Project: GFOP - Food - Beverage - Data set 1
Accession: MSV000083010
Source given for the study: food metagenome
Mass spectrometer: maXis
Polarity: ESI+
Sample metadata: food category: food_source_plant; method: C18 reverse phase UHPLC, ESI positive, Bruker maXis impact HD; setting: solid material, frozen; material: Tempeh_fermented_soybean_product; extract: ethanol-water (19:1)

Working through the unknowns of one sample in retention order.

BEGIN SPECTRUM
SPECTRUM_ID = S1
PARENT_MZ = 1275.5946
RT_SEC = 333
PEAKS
109.0289 | 288 C6H5O2+
127.0389 | 70 C6H7O3+
139.0384 | 43 C7H7O3+
141.0183 | 74 C6H5O4+
145.0488 | 21
159.0290 | 36
163.0596 | 53 C6H11O5+
169.0492 | 1000 C8H9O4+
170.0529 | 86
211.0593 | 102 C10H11O5+
271.0802 | 209
272.0841 | 28
331.1013 | 854 C14H19O9+
332.1050 | 125
333.1059 | 25
421.3456 | 155 C30H45O+
422.3493 | 47
439.3560 | 242 C30H47O2+
440.3594 | 81
457.3666 | 161 C30H49O3+
458.3700 | 53
597.3792 | 23
615.3860 | 30
END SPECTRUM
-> [M+H]+ of C61H94O28; probably Soyasaponin Af, CC(=O)OCC1OC(OC2C(O)COC(OC3C(O)C(C)(C)CC4C5=CCC6C7(C)CCC(OC8OC(C(=O)O)C(O)C(O)C8OC8OC(CO)C(O)C(O)C8O)C(C)(CO)C7CCC6(C)C5(C)CCC43C)C2O)C(OC(C)=O)C(OC(C)=O)C1OC(C)=O or a near isomer.
Candidates for C61H94O28 [M+H]+, with the chance of each: Soyasaponin Af, CC(=O)OCC1OC(OC2C(O)COC(OC3C(O)C(C)(C)CC4C5=CCC6C7(C)CCC(OC8OC(C(=O)O)C(O)C(O)C8OC8OC(CO)C(O)C(O)C8O)C(C)(CO)C7CCC6(C)C5(C)CCC43C)C2O)C(OC(C)=O)C(OC(C)=O)C1OC(C)=O, p=0.78 | something else, p=0.22

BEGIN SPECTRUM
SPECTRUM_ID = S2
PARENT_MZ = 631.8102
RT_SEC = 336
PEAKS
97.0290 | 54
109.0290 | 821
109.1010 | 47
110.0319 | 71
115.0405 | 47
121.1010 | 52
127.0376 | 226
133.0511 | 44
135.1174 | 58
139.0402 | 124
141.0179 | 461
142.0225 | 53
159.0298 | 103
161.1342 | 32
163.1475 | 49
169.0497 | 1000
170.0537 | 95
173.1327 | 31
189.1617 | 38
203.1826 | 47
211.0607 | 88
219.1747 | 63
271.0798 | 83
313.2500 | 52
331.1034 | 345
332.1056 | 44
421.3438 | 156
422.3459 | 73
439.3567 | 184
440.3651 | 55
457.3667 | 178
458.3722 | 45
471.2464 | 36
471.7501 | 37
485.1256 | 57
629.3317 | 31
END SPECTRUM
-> Fragments with one fitting formula: 139.0402 C7H7O3+, 135.1174 C10H15+, 121.1010 C9H13+, 97.0290 C5H5O2+.

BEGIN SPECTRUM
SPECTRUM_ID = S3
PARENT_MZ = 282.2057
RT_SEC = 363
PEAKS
109.0658 | 37
123.0807 | 109 C8H11O+
179.1429 | 1000 C12H19O+
180.1458 | 108
END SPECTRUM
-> Ion formula probably C16H28NO3+.

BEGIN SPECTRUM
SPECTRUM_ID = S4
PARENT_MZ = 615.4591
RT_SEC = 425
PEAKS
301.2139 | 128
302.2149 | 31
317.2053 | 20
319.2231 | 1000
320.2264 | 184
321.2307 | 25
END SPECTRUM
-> Ion formula probably C36H64NaO6+. This spectrum alone may not be enough to confirm it.

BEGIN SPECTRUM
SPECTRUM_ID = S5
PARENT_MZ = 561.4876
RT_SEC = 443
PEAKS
67.0575 | 42
81.0711 | 61 C6H9+
95.0890 | 126
97.1025 | 49 C7H13+
109.1006 | 123 C8H13+
121.1015 | 38 C9H13+
123.1171 | 81 C9H15+
135.1199 | 72
149.1277 | 49
151.1486 | 64 C11H19+
173.1338 | 51 C13H17+
205.1593 | 40 C14H21O+
207.2119 | 34 C15H27+
279.2315 | 42 C18H31O2+
293.2452 | 69
307.2625 | 83 C20H35O2+
308.2587 | 45
315.2317 | 49
321.2762 | 106
329.2498 | 51
377.3373 | 38
405.3715 | 119 C27H49O2+
406.3699 | 40
417.3633 | 53
419.3875 | 126 C28H51O2+
431.3508 | 45 C28H47O3+
433.4014 | 48
435.3483 | 43 C27H47O4+
445.3721 | 50
449.3644 | 96 C28H49O4+
463.3876 | 60
477.3972 | 65 C30H53O4+
478.4009 | 43 C30H54O4+•
543.4755 | 130 C36H63O3+
544.4852 | 70 C36H64O3+•
561.4854 | 1000 C36H65O4+ (precursor)
END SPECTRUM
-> Ion formula probably C36H65O4+.

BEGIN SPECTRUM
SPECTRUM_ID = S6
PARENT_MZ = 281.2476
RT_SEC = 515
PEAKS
69.0719 | 280
79.0548 | 95 C6H7+
81.0716 | 395
83.0875 | 403
91.0559 | 183
93.0711 | 329 C7H9+
95.0872 | 1000
97.0675 | 168
97.1019 | 354 C7H13+
105.0706 | 371 C8H9+
107.0858 | 299 C8H11+
109.1019 | 645 C8H13+
110.1065 | 102
111.0835 | 122
111.1178 | 200 C8H15+
119.0863 | 502 C9H11+
121.1017 | 331 C9H13+
123.0812 | 138 C8H11O+
123.1169 | 314 C9H15+
125.0976 | 75 C8H13O+
133.1017 | 568 C10H13+
135.1173 | 363 C10H15+
137.0931 | 167
137.1310 | 167
147.1178 | 696 C11H15+
148.1189 | 88
149.1344 | 231
151.1126 | 167 C10H15O+
151.1483 | 72 C11H19+
161.1306 | 343
163.1485 | 140 C12H19+
165.1275 | 165 C11H17O+
175.1489 | 163
189.1639 | 132
219.2116 | 89 C16H27+
245.2264 | 170 C18H29+
END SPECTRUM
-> The ion is C18H33O2+.

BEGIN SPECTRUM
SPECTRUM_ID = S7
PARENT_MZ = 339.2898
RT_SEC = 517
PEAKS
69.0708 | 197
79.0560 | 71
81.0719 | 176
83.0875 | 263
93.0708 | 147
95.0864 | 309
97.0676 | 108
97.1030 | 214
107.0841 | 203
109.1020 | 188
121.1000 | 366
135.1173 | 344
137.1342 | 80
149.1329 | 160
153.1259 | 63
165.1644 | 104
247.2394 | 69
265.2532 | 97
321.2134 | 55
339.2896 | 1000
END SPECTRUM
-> The ion is C21H39O3+. This scan alone may not settle the call.

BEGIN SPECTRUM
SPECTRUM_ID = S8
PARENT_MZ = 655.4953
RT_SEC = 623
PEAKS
319.2241 | 45 C18H32NaO3+
335.2602 | 17 C21H35O3+
336.2628 | 23
375.2533 | 31
653.4787 | 109
655.4929 | 1000 C39H68NaO6+ (precursor)
END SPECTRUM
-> Ion C39H68NaO6+, likely [M+Na]+ of C39H68O6; structure open. This scan alone may not settle the call.

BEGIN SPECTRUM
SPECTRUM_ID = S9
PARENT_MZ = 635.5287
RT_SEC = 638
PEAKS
81.0699 | 34
83.0867 | 28
93.0707 | 26
95.0870 | 56
97.1025 | 42 C7H13+
109.1023 | 60 C8H13+
119.0864 | 32
121.0992 | 34
133.1010 | 35
135.1191 | 44
147.1192 | 45
149.1344 | 37
151.1488 | 30
161.1336 | 92 C12H17+
163.1488 | 32
175.1520 | 53
245.2298 | 40
246.2275 | 38
261.2263 | 33
263.2373 | 149 C18H31O+
264.2461 | 31
289.2538 | 29
305.2564 | 26
335.2546 | 82
337.2759 | 1000 C21H37O3+
338.2767 | 204
339.2885 | 113 C21H39O3+
365.1073 | 50
543.4754 | 28
599.5052 | 367 C39H67O4+
600.5096 | 134
601.5150 | 27
616.5058 | 27
617.5129 | 100 C39H69O5+
618.5204 | 44
632.4970 | 76
END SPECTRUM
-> Ion formula probably C39H71O6+.

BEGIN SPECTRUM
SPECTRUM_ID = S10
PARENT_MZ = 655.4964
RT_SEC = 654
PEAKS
264.2732 | 43
317.2117 | 137
337.2800 | 54
339.2924 | 60 C21H39O3+
373.2337 | 145 C21H34NaO4+
374.2426 | 50 C21H35NaO4+•
601.5191 | 44
655.4911 | 1000 C39H68NaO6+ (precursor)
END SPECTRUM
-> Ion formula probably C39H68NaO6+.

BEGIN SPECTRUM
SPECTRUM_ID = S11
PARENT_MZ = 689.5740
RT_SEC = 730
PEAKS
411.3500 | 179 C25H47O4+
412.3583 | 78
433.3276 | 119 C25H46NaO4+
551.5063 | 51
552.5065 | 61
573.4872 | 87 C35H66NaO4+
574.4911 | 37
686.4593 | 48
687.1497 | 46
689.5748 | 1000 C41H78NaO6+ (precursor)
END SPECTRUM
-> Ion C41H78NaO6+, likely [M+Na]+ of C41H78O6; structure open.
